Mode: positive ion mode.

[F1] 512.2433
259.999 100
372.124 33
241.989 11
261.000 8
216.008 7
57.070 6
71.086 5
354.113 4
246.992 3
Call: By mass alone: 57.070 C4H9+. Ranked ion formulas (unconfirmed): C24H38N3O7S+ (score 0.20, explains 92%). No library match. tR 540 s.

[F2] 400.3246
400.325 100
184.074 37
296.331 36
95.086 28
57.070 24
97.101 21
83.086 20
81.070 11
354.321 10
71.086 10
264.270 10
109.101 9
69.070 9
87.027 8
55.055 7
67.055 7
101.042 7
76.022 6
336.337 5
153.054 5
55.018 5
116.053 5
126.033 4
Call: Precursor loses CH2O2 to 354.321. By mass alone: 109.101 C8H13+, 97.101 C7H13+, 95.086 C7H11+, 83.086 C6H11+, 81.070 C6H9+, 71.086 C5H11+, 69.070 C5H9+, 67.055 C5H7+, 57.070 C4H9+, 55.055 C4H7+, 55.018 C3H3O+. No formula scored well. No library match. tR 542 s.

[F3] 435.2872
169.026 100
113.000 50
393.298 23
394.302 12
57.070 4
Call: C22H44O6P+; most likely C22H43O6P as [M+H]+. No structure assigned. A better scan would help confirm this. (p = 0.91). tR 545 s.
Peak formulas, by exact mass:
57.070 = C4H9+
113.000 = CH6O4P+
169.026 = C4H10O5P+
Chance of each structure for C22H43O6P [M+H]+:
CCCCCCCCC=CCCCCCCC=COCC(O)COP(=O)(O)OC (in silico) 0.13
none of these 0.87

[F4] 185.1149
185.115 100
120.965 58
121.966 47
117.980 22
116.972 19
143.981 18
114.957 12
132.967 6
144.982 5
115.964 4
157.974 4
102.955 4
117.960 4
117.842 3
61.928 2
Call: Likely inorganic or metal-containing ion. (p = 0.80). tR 552 s.

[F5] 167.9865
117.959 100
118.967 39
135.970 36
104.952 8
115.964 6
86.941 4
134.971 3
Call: Likely inorganic or metal-containing ion. (p = 0.80). tR 709 s.

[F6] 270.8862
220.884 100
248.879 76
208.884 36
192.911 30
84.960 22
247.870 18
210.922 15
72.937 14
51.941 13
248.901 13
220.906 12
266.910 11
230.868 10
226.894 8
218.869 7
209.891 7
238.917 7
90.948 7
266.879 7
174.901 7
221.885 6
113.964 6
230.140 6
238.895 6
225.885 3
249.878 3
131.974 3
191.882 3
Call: Likely inorganic or metal-containing ion. (p = 0.80). tR 710 s.

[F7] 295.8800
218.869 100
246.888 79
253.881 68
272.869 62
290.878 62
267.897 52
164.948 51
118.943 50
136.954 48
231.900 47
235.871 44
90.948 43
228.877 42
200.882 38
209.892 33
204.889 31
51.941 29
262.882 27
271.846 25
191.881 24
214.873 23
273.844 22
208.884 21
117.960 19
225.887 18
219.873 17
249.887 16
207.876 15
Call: Likely inorganic or metal-containing ion. (p = 0.80). tR 711 s.

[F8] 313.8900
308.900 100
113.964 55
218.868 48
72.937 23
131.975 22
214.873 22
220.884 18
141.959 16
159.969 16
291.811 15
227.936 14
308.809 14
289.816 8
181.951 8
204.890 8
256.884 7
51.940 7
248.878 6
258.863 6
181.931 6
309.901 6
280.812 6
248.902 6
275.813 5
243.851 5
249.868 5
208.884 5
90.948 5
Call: Likely inorganic or metal-containing ion. (p = 0.80). tR 711 s.

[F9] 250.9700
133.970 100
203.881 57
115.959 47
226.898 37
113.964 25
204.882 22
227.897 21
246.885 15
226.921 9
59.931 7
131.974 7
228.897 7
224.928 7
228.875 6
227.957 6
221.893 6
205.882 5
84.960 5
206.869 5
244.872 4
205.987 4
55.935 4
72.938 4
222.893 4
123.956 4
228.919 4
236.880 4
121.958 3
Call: Likely inorganic or metal-containing ion. (p = 0.65). tR 713 s.

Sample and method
Source: Mus musculus
Instrument: Q Exactive
Method: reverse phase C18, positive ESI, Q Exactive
Extract: methanol-water (1:1)
Material: ileum
Study: ABX 3D Mouse Plates 1-16
Keywords: 3DMouse
